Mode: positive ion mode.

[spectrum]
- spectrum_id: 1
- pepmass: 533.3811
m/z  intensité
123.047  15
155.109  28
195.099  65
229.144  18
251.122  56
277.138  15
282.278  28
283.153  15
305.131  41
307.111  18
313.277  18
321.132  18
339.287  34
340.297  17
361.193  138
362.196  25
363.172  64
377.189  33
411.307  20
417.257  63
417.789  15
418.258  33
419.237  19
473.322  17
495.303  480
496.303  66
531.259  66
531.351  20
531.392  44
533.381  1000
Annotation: Tentative composition C30H54NaO6+. This spectrum alone may not be enough to confirm it. Retention time: 9.8 min.

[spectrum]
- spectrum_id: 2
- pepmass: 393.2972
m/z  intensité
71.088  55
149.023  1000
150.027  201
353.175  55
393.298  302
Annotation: Composition C22H42NaO4+; not identified further. This scan alone may not settle the call. Retention time: 9.8 min.

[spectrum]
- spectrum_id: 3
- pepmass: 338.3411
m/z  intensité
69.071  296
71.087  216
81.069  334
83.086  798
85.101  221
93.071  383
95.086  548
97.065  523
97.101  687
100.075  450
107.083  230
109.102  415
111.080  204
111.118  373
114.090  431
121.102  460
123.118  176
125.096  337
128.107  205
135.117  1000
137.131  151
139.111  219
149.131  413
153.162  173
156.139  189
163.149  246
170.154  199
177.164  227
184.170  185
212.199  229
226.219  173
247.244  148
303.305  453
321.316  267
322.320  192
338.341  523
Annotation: C22H44NO+; most likely C22H43NO as [M+H]+. No structure assigned. Class: Fatty Acyls. Retention time: 9.9 min.
Peaks: 81.069: C6H9+; 83.086: C6H11+; 85.101: C6H13+; 93.071: C7H9+; 95.086: C7H11+; 97.065: C6H9O+; 97.101: C7H13+; 100.075: C5H10NO+; 111.080: C7H11O+; 111.118: C8H15+; 121.102: C9H13+; 125.096: C8H13O+; 128.107: C7H14NO+; 135.117: C10H15+; 139.111: C9H15O+; 163.149: C12H19+; 170.154: C10H20NO+; 177.164: C13H21+; 184.170: C11H22NO+; 303.305: C22H39+ (loss of H2O + NH3); 321.316: C22H41O+ (loss of NH3); 338.341: C22H44NO+ (precursor)

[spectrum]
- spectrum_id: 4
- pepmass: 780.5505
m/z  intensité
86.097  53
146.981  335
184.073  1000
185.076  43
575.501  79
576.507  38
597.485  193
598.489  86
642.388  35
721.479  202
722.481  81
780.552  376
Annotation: Tentative composition C42H80NNaO8P+. Class: Glycerophospholipids. Retention time: 10.0 min.
Peaks: 86.097: C5H12N+; 146.981: C2H5NaO4P+; 721.479: C39H71NaO8P+ (loss of C3H9N); 780.552: C42H80NNaO8P+ (precursor)

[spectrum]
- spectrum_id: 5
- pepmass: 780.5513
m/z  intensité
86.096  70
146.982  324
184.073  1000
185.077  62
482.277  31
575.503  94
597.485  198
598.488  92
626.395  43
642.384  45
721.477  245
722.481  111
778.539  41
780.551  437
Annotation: Tentative composition C42H80NNaO8P+. Class: Glycerophospholipids. Retention time: 10.0 min.
Peaks: 86.096: C5H12N+; 146.982: C2H5NaO4P+; 721.477: C39H71NaO8P+ (loss of C3H9N); 780.551: C42H80NNaO8P+ (precursor)

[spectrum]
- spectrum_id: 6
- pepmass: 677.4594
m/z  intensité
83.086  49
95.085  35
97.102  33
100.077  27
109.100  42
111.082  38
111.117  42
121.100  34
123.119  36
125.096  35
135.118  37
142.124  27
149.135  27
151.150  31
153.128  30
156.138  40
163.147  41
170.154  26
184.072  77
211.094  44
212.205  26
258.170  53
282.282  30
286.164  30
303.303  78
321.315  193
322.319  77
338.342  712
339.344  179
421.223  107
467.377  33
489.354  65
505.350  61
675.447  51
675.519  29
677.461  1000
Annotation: Tentative composition C37H66NaO9+. This scan alone may not settle the call. Retention time: 10.0 min.

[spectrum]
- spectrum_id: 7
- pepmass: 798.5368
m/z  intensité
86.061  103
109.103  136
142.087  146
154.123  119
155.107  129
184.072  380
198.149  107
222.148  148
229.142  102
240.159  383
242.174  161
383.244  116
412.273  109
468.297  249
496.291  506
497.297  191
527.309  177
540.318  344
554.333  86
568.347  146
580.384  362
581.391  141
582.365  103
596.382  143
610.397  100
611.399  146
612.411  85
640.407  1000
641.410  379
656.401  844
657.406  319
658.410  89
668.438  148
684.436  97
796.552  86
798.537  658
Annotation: Small ions: 154.123 C9H16NO+, 142.087 C7H12NO2+. Formula: undetermined. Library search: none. Retention time: 10.1 min.

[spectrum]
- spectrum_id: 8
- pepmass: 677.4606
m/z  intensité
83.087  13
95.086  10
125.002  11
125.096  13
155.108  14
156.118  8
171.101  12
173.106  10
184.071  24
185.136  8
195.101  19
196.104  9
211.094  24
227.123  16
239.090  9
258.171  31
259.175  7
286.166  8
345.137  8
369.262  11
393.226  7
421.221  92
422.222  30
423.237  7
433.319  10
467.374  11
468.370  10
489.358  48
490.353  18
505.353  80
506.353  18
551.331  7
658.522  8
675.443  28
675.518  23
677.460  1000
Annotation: Tentative composition C37H66NaO9+. Retention time: 10.1 min.
Peaks: 95.086: C7H11+; 125.096: C8H13O+; 171.101: C9H15O3+; 195.101: C11H15O3+; 211.094: C9H16NaO4+; 239.090: C10H16NaO5+; 421.221: C21H34NaO7+; 467.374: C28H51O5+; 489.358: C30H49O5+; 505.353: C30H49O6+; 677.460: C37H66NaO9+ (precursor)

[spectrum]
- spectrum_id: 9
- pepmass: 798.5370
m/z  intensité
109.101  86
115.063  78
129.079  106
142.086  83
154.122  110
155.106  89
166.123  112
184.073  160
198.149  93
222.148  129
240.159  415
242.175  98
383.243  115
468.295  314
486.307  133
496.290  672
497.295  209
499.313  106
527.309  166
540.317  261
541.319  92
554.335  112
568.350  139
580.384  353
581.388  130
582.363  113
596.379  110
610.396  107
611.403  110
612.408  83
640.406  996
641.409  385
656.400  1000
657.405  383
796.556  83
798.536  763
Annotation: Small ions: 166.123 C10H16NO+, 109.101 C8H13+. Formula: undetermined. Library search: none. Retention time: 10.1 min.

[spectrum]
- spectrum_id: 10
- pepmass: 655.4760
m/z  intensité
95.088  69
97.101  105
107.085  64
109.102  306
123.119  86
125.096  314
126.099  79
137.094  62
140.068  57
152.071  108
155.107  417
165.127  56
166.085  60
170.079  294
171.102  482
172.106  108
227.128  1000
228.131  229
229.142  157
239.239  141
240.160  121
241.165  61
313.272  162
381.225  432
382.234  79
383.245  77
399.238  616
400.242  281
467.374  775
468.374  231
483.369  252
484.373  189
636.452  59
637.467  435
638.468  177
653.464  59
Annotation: Tentative composition C37H67O9+. Retention time: 10.1 min.
Peaks: 97.101: C7H13+; 107.085: C8H11+; 109.102: C8H13+; 125.096: C8H13O+; 155.107: C9H15O2+; 165.127: C11H17O+; 171.102: C9H15O3+; 227.128: C12H19O4+; 229.142: C12H21O4+; 313.272: C19H37O3+; 381.225: C21H33O6+; 383.245: C21H35O6+; 399.238: C21H35O7+; 467.374: C28H51O5+; 483.369: C28H51O6+; 637.467: C37H65O8+ (loss of H2O)

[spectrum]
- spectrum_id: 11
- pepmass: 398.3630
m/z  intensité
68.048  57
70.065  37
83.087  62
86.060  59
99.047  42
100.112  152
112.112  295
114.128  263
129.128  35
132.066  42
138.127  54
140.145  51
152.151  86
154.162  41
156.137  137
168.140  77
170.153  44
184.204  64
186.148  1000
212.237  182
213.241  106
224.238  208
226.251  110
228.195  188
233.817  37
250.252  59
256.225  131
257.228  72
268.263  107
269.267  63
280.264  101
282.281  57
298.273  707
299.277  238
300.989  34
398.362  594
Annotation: Composition C24H48NO3+; not identified further. Retention time: 10.2 min.
Peaks: 86.060: C4H8NO+; 100.112: C6H14N+; 112.112: C7H14N+; 114.128: C7H16N+; 132.066: C5H10NO3+; 138.127: C9H16N+; 156.137: C9H18NO+; 212.237: C14H30N+; 224.238: C15H30N+; 228.195: C13H26NO2+; 250.252: C17H32N+; 268.263: C17H34NO+; 280.264: C18H34NO+; 282.281: C18H36NO+; 298.273: C18H36NO2+; 398.362: C24H48NO3+ (precursor)

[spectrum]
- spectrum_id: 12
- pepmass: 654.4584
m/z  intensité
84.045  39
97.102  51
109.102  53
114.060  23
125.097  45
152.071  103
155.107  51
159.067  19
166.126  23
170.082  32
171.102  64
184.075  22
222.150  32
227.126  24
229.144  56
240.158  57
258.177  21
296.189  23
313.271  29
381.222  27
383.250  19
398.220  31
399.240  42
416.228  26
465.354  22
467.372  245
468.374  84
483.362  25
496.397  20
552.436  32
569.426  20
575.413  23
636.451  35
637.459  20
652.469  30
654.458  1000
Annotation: Precursor loses H2O to 636.451. Small ions: 171.102 C9H15O3+, 170.082 C8H12NO3+, 155.107 C9H15O2+, 152.071 C8H10NO2+, 125.097 C8H13O+, 109.102 C8H13+, 84.045 C4H6NO+. Possible markers: 84.045 (glutamate or glutamine fragment). Formula: undetermined. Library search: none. Retention time: 10.2 min.

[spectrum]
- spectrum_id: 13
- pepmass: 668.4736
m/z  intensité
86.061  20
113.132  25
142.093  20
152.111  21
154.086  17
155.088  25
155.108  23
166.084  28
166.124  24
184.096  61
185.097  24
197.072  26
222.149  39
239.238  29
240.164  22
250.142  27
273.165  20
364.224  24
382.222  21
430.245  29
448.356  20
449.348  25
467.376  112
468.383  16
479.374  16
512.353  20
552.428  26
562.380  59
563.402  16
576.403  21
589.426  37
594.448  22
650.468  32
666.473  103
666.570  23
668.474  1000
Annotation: Small ions: 154.086 C8H12NO2+, 113.132 C8H17+. Formula: undetermined. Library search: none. Retention time: 10.2 min.

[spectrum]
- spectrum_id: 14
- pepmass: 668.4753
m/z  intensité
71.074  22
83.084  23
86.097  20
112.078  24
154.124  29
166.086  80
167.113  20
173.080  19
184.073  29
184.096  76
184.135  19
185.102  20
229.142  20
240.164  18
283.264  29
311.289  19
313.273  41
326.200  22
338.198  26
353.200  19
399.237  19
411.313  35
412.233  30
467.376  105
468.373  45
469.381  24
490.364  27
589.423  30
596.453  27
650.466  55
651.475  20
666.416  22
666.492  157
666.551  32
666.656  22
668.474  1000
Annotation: Precursor loses H2O to 650.466. Small ions: 86.097 C5H12N+. Formula: undetermined. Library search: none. Retention time: 10.2 min.

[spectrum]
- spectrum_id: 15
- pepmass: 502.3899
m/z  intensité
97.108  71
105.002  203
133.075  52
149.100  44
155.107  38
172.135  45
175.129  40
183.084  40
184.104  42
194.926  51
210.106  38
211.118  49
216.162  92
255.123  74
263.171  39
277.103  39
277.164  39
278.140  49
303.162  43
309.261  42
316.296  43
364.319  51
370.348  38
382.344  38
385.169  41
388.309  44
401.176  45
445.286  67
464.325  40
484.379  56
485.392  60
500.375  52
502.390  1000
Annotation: Tentative composition C31H52NO4+. This scan alone may not settle the call. Retention time: 10.2 min.

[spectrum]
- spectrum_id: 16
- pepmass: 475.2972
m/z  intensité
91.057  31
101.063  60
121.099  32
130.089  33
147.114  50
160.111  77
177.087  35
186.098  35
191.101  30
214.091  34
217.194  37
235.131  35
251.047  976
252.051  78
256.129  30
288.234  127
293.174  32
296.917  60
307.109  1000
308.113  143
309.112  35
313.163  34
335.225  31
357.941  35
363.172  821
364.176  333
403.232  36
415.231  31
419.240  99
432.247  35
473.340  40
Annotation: Tentative composition C28H44O4P+. This scan alone may not settle the call. Retention time: 10.3 min.
Candidates for C28H43O4P [M+H]+, with the chance of each: 25% CC(C)(C)CC(C)(C)c1ccc(OP(=O)(O)Oc2ccc(C(C)(C)CC(C)(C)C)cc2)cc1; 4% bis(2,4-ditert-butylphenyl) hydrogen phosphate, CC(C)(C)c1ccc(OP(=O)(O)Oc2ccc(C(C)(C)C)cc2C(C)(C)C)c(C(C)(C)C)c1; 3% bis(4-octylphenyl) hydrogen phosphate, CCCCCCCCc1ccc(OP(=O)(O)Oc2ccc(CCCCCCCC)cc2)cc1; 3% CC(C)C(c1ccc(OP(=O)(O)Oc2ccc(C(C(C)C)C(C)(C)C)cc2)cc1)C(C)(C)C; 65% none of these
Peaks: 251.047: C12H12O4P+; 307.109: C16H20O4P+; 363.172: C20H28O4P+

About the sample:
MS platform: impact
Sample metadata: time: 72 h; run type: medium control; setting: static 24-well plate, 37 C; medium: Soothill artificial sputum medium
Data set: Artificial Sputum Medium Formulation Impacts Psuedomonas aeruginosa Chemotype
Keywords: artificial sputum medium, ASM, Biofilm
